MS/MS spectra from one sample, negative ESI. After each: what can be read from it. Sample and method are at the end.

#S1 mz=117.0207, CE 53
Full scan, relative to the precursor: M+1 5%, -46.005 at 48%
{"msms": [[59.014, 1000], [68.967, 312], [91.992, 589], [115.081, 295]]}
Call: Ion formula probably C5HN4-. This ion alone may not settle the call. Much of the strong signal is not assigned to this ion. RT 561 s.

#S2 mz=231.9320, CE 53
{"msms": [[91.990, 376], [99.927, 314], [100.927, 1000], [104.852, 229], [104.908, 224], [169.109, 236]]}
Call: Reads as inorganic or metal-containing ion. Estimated probability 0.80. RT 574 s.

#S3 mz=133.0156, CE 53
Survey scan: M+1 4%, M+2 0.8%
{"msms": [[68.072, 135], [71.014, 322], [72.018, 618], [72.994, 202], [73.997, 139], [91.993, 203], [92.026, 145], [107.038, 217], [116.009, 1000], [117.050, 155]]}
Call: Ion formula probably C5HN4O-. This scan alone may not settle the call. Much of the strong signal is not assigned to this ion. RT 589 s.

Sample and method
Mass spectrometer: Thermo Q Exactive Orbitrap
Preparation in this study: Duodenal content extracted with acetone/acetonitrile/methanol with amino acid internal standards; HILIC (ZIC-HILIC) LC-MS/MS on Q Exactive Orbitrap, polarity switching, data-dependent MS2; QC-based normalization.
Sample: run type: pooled QC; material: Duodenum; chromatography: HILIC; Merck SeQuant ZIC-HILIC (150 x 2.1 mm, 5 µm); sample source: Quality Control; treatment group: Quality Control
Project: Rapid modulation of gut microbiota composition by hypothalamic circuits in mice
